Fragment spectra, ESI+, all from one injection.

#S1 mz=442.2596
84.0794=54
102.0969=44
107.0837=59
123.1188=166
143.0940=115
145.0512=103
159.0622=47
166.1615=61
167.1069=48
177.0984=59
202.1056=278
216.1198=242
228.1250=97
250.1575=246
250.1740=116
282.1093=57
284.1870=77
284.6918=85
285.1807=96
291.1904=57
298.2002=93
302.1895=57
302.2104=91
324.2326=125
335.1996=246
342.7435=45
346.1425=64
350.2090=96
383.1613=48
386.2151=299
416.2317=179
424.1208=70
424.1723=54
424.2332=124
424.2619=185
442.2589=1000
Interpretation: Small ions: 123.1188 C9H15+, 84.0794 C5H10N+. No confident formula. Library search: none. It comes off at 14.6 min.

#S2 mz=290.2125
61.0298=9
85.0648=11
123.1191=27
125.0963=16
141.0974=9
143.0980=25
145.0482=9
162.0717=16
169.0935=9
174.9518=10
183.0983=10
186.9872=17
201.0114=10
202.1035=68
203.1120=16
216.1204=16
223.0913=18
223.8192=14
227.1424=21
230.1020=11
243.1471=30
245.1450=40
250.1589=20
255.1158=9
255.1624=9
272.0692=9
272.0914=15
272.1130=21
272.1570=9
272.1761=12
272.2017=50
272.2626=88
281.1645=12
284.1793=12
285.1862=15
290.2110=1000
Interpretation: Neutral losses: H2O to 272.2017. Small ions: 61.0298 C2H5O2+. No confident formula. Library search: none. It comes off at 14.9 min.

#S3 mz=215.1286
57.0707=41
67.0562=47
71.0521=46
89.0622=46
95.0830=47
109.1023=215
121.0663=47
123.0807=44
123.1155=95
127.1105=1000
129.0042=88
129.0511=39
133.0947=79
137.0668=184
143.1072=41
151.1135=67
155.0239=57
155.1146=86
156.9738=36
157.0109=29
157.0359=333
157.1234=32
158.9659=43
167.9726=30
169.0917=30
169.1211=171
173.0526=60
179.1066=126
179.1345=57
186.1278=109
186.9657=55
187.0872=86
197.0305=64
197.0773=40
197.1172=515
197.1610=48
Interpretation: Neutral losses: H2O to 197.1172, 2 H2O to 179.1066. Small ions: 151.1135 C10H15O+, 109.1023 C8H13+. No confident formula. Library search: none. It comes off at 15.0 min.

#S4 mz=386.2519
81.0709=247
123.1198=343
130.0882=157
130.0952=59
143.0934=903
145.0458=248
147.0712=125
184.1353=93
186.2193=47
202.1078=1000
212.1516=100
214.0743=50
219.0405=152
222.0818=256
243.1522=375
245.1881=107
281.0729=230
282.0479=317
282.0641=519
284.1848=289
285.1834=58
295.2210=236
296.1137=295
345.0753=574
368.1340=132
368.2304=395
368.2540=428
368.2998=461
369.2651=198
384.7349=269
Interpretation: Small ions: 130.0882 C6H12NO2+, 81.0709 C6H9+. No confident formula. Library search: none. It comes off at 15.0 min.

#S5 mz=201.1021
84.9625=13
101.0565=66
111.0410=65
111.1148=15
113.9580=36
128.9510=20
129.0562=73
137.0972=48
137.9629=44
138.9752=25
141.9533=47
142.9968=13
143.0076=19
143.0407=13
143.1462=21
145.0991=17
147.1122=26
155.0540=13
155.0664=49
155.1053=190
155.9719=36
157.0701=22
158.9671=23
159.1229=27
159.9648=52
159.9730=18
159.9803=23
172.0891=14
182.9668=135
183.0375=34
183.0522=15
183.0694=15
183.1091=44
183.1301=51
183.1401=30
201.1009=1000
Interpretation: No confident formula. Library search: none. It comes off at 15.1 min.

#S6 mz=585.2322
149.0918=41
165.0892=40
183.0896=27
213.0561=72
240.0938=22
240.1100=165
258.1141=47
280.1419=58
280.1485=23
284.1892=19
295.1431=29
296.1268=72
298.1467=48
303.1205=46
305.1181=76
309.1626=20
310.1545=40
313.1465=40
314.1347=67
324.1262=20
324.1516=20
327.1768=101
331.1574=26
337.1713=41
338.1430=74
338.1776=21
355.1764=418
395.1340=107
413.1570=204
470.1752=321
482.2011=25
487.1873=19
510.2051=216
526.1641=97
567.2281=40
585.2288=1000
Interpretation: Neutral losses: C3H9N to 526.1641, C2H5NO2 to 510.2051. No confident formula. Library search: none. It comes off at 15.2 min.

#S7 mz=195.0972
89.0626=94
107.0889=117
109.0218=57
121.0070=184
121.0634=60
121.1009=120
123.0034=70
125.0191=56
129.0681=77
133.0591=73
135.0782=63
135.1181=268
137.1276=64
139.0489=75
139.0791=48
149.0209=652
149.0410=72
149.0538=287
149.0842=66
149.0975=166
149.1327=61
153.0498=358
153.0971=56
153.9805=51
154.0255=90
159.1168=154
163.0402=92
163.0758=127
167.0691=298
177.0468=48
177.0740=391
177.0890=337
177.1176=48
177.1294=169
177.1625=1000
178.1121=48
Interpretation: Neutral losses: C3H6 to 153.0498. Small ions: 135.1181 C10H15+. No confident formula. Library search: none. It comes off at 15.2 min.

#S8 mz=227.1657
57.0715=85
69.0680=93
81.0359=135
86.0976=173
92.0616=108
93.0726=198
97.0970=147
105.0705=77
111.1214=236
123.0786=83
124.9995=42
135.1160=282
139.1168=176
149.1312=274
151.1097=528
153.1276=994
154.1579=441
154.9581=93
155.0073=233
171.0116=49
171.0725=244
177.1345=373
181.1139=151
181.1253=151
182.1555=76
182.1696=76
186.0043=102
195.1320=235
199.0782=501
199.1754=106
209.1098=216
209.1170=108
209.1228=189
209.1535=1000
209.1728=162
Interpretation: Neutral losses: C2H6O to 181.1253. Small ions: 57.0715 C4H9+. No confident formula. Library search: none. It comes off at 15.3 min.

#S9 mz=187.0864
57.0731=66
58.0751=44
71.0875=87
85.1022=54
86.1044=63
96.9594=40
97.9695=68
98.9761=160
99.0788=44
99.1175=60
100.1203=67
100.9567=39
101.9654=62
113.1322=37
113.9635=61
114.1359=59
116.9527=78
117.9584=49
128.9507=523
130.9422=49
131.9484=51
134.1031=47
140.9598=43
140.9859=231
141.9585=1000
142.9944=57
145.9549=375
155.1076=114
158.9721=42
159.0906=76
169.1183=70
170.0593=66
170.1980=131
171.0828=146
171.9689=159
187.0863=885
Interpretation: No confident formula. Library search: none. It comes off at 15.3 min.

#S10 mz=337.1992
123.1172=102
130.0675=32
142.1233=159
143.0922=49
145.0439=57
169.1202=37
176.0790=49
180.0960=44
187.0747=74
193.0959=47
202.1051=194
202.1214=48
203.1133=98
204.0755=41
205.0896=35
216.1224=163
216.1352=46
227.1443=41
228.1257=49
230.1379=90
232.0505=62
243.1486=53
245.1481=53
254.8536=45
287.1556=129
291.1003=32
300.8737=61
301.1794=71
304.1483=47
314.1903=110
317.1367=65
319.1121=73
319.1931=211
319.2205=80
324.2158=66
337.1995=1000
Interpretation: Ion formula probably C19H29O5+. This spectrum alone may not be enough to confirm it. It comes off at 15.4 min.

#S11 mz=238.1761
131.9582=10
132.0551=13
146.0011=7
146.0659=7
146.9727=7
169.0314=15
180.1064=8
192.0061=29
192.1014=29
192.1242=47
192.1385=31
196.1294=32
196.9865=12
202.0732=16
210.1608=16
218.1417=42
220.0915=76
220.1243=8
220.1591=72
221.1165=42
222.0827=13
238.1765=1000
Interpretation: Composition C12H25NNaO2+; not identified further. This ion alone may not settle the call. It comes off at 15.5 min.

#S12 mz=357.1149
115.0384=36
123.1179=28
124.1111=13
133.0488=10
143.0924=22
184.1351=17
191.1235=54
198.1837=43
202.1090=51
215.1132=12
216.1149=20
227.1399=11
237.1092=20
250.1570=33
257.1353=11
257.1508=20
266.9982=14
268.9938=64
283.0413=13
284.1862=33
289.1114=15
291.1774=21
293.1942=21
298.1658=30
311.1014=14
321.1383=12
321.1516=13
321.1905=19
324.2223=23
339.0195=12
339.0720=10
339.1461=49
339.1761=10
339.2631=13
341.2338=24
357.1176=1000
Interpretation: Neutral losses: HCl to 321.1383. Small ions: 123.1179 C9H15+. No confident formula. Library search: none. It comes off at 15.6 min.

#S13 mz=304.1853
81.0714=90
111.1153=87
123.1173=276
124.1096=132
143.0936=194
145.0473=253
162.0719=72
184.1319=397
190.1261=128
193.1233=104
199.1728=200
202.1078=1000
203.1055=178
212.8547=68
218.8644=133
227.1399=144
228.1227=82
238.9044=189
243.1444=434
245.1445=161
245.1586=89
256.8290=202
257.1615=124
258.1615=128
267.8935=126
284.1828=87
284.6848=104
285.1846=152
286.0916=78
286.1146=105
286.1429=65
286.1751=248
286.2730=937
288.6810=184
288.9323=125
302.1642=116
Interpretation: Neutral losses: H2O to 286.1751. Small ions: 111.1153 C8H15+, 81.0714 C6H9+. No confident formula. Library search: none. It comes off at 15.7 min.

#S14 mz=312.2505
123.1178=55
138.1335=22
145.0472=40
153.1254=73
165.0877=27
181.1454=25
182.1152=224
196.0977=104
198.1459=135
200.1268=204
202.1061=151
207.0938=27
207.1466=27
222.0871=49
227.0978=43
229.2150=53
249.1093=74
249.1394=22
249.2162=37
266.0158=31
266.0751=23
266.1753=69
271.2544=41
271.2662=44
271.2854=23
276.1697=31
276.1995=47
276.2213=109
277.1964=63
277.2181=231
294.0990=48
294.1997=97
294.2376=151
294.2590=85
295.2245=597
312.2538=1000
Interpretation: Neutral losses: NH3 to 295.2245. Small ions: 123.1178 C9H15+. No confident formula. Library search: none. It comes off at 15.7 min.

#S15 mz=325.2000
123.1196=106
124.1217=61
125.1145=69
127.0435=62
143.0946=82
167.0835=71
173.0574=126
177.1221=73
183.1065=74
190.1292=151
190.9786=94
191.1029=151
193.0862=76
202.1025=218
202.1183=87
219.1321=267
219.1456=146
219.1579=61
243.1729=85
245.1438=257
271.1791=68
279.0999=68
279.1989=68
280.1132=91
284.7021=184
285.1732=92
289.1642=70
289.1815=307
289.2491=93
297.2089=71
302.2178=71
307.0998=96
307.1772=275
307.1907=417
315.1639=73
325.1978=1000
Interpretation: Ion formula probably C18H29O5+. It comes off at 15.7 min.

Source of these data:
MS platform: TripleTOF 5600
Method: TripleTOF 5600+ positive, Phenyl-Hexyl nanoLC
Treatment: 1 M NaCl (optimal)
Material: culture medium
Run type: medium control
Dataset: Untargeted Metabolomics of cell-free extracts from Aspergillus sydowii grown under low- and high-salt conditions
Keywords: untargeted metabolomics, exometabolome, aspergillus
